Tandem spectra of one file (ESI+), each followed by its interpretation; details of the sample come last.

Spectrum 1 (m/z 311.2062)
pk 73.0652 10 C4H9O+
pk 87.0442 13 C4H7O2+
pk 88.0477 3
pk 89.0598 100 C4H9O2+
pk 90.0631 28
pk 107.0705 3
pk 117.0912 7 C6H13O2+
pk 133.0861 32
pk 134.0894 13
pk 135.0902 3
What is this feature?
Tentatively CCOCCOCCOCCOCCOCCOCCO (C14H30O7, [M+H]+). Class: Organooxygen compounds. Observed at 2.7 min.
Ranked candidates for C14H30O7 [M+H]+: CCOCCOCCOCCOCCOCCOCCO, p=65%; other, p=35%

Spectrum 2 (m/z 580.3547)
pk 59.0497 4 C3H7O+
pk 73.0288 6 C3H5O2+
pk 87.0443 100 C4H7O2+
pk 89.0599 46 C4H9O2+
pk 95.0493 4 C6H7O+
pk 113.0599 19 C6H9O2+
pk 131.0705 10 C6H11O3+
pk 133.0862 21
pk 175.0969 3
pk 177.1128 5
What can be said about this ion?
Tentative composition C24H54NO14+. Class: Organooxygen compounds. Observed at 2.8 min.
Ranked candidates for C24H50O14 [M+NH4]+: OCCOCCOCCOCCOCCOCCOCCOCCOCCOCCOCCOCCOO, p=20%; OCCOCCOCCOCCOCCOCCOOCCOCCOCCOCCOCCOCCO, p=4%; other, p=76%

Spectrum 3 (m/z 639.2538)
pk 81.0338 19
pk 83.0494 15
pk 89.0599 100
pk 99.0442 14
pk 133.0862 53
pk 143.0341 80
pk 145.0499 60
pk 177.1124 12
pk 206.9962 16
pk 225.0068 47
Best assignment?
Small ions: 145.0499 C6H9O4+, 143.0341 C6H7O4+, 99.0442 C5H7O2+, 89.0599 C4H9O2+, 83.0494 C5H7O+, 81.0338 C5H5O+. Observed at 2.7 min.

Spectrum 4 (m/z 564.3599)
pk 79.0544 8 C6H7+
pk 81.0338 20 C5H5O+
pk 83.0494 11 C5H7O+
pk 87.0442 100 C4H7O2+
pk 89.0599 67 C4H9O2+ from *CCOCCO
pk 93.0702 10 C7H9+
pk 95.0493 10 C6H7O+
pk 113.0598 25 C6H9O2+
pk 131.0704 21 C6H11O3+
pk 133.0869 18
Best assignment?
Likely dodecaethylene glycol, OCCOCCOCCOCCOCCOCCOCCOCCOCCOCCOCCOCCO (C24H50O13, [M+NH4]+). Class: Organooxygen compounds. Observed at 2.7 min.
Ranked candidates for C24H50O13 [M+NH4]+: dodecaethylene glycol, OCCOCCOCCOCCOCCOCCOCCOCCOCCOCCOCCOCCO, p=82%; other, p=18%

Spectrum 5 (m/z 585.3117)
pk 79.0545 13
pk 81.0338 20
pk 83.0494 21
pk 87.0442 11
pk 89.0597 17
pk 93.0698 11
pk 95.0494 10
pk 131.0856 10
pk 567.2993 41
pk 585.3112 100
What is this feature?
Small ions: 95.0494 C6H7O+, 93.0698 C7H9+, 89.0597 C4H9O2+, 87.0442 C4H7O2+, 83.0494 C5H7O+, 81.0338 C5H5O+, 79.0545 C6H7+. Ranked ion formulas (unconfirmed): C30H51O7P2+, score 0.46. Observed at 2.8 min.

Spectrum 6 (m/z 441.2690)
pk 73.0651 4 C4H9O+
pk 87.0442 28 C4H7O2+
pk 89.0598 100 C4H9O2+
pk 90.0631 2
pk 107.0704 3
pk 117.0912 3
pk 131.0704 5 C6H11O3+
pk 133.0861 36
pk 175.0965 2
pk 177.1125 4
Annotation?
The ion is C20H41O10+. Class: Organooxygen compounds. Observed at 2.7 min.
Ranked candidates: decaethylene glycol, OCCOCCOCCOCCOCCOCCOCCOCCOCCOCCO as [M+H-H2O]+, p=20%; CCOCCOCCOCCOCCOCCOCCOCCOCCC(=O)OC as [M+H]+, p=10%; C=COCCOCCOCCOCCOCCOCCOCCOCCOCCO as [M+H]+ (in silico), p=7%; 1,4,7,10,13,16,19,22,25,28-decaoxacyclotriacontane, C1COCCOCCOCCOCCOCCOCCOCCOCCOCCO1 as [M+H]+, p=5%; other, p=58%

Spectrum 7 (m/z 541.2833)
pk 79.0544 1
pk 83.0494 2
pk 87.0443 1
pk 89.0600 3 C4H9O2+
pk 123.0806 1
pk 131.0859 1
pk 133.0860 1
pk 523.2734 50 C22H44NaO12+ (loss of H2O)
pk 524.2768 6
pk 541.2841 100 precursor
Which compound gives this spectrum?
Ion C22H46NaO13+, likely [M+Na]+ of C22H46O13; structure open. This scan alone may not settle the call. Observed at 2.7 min.
Ranked candidates for C22H46O13 [M+Na]+: OCCOCCOCCOCCOCCOCCOCCOCCOCCOCCOCC(O)O (in silico), p=7%; OCCOCCOCCOCCOCCOCCOCCOCCOCCOCCOCCOO (in silico), p=5%; other, p=88%

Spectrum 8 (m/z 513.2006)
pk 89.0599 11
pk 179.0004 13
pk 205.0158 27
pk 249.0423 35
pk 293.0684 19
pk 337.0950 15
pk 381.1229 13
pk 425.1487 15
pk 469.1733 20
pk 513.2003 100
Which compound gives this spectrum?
Small ions: 89.0599 C4H9O2+. Observed at 2.7 min.

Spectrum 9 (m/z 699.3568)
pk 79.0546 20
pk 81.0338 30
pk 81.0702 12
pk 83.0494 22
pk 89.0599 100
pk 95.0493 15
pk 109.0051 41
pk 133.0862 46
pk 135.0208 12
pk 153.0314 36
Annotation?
Small ions: 95.0493 C6H7O+, 89.0599 C4H9O2+, 83.0494 C5H7O+, 81.0702 C6H9+, 81.0338 C5H5O+, 79.0546 C6H7+. Ranked ion formulas (unconfirmed): C33H56NaO14+, score 0.33. Observed at 2.7 min.

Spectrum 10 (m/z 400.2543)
pk 73.0288 75 C3H5O2+
pk 89.0599 100 C4H9O2+
pk 101.0599 24 C5H9O2+
pk 103.0392 14 C4H7O3+
pk 117.0549 9 C5H9O3+
pk 133.0861 86
pk 177.1124 27
pk 327.2017 53 C14H31O8+ (loss of C3H7NO)
pk 355.1974 13 C15H31O9+ (loss of C2H7N)
pk 400.2545 21 precursor
Best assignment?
Tentative composition C17H38NO9+. Observed at 2.7 min.
Ranked candidates for C17H34O9 [M+NH4]+: CCOC(=O)CCOCCOCCOCCOCCOCCOCCO, p=46%; other, p=54%

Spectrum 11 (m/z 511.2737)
pk 89.0601 1
pk 394.2109 1
pk 452.2194 3
pk 453.2214 1
pk 479.2468 19 C20H40NaO11+ (loss of CH4O)
pk 480.2505 2
pk 511.2751 100 precursor
What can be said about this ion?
Ion C21H44NaO12+, likely [M+Na]+ of C21H44O12; structure open. Another ion of the same compound would help confirm this. Observed at 2.8 min.

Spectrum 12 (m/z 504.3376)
pk 87.0442 7 C4H7O2+
pk 89.0599 100 C4H9O2+
pk 90.0632 3
pk 131.0705 3
pk 133.0861 66
pk 134.0893 2
pk 177.1124 18
pk 221.1387 3
pk 459.2807 8 C20H43O11+ (loss of C2H7N)
pk 504.3393 3 precursor
Which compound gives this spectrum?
Tentatively CCOCCOCCOCCOCCOCCOCCOCCOCCOCCOCCO (C22H46O11, [M+NH4]+). Class: Organooxygen compounds. Observed at 2.7 min.
Ranked candidates for C22H46O11 [M+NH4]+: CCOCCOCCOCCOCCOCCOCCOCCOCCOCCOCCO, p=64%; OCCOCCOCCOCCOCCCCOCCOCCOCCOCCOCCO, p=3%; other, p=33%

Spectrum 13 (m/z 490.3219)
pk 59.0497 8 C3H7O+
pk 87.0442 100 C4H7O2+
pk 89.0599 83 C4H9O2+
pk 103.0391 29 C4H7O3+
pk 103.0755 8 C5H11O2+
pk 113.0598 10 C6H9O2+
pk 131.0705 30 C6H11O3+
pk 133.0861 59
pk 175.0968 16 C8H15O4+
pk 177.1125 18
What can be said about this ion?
Tentatively COCCOCCOCCOCCOCCOCCOCCOCCOCCOCCO (C21H44O11, [M+NH4]+). Class: Organooxygen compounds. Observed at 2.7 min.
Ranked candidates for C21H44O11 [M+NH4]+: COCCOCCOCCOCCOCCOCCOCCOCCOCCOCCO, p=52%; other, p=48%

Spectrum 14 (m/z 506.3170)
pk 59.0497 8 C3H7O+
pk 87.0442 100 C4H7O2+
pk 89.0598 69 C4H9O2+
pk 103.0391 15 C4H7O3+
pk 103.0755 7 C5H11O2+
pk 113.0598 10 C6H9O2+
pk 131.0704 22 C6H11O3+
pk 133.0861 39
pk 175.0968 10 C8H15O4+
pk 177.1124 10
What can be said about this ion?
Tentative composition C21H48NO12+. Class: Organooxygen compounds. Observed at 2.8 min.
Ranked candidates for C21H44O12 [M+NH4]+: OCCOCCOCC(COCCOCCO)(COCCOCCO)COCCOCCO, p=10%; COC(O)COCCOCCOCCOCCOCCOCCOCCOCCOCCO, p=5%; other, p=85%

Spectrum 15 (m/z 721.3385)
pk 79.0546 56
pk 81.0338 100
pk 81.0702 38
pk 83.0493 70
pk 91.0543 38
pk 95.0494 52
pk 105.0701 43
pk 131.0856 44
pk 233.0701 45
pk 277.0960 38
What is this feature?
Small ions: 105.0701 C8H9+, 95.0494 C6H7O+, 91.0543 C7H7+, 83.0493 C5H7O+, 81.0702 C6H9+, 81.0338 C5H5O+, 79.0546 C6H7+. Observed at 2.7 min.

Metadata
Acquired on: Q Exactive
Method: C18 RP-UHPLC Q Exactive positive
Run type: blank
Dataset: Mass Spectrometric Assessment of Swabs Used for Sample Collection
Keywords: Swab, metabolomics, GNPS, feces
Accession: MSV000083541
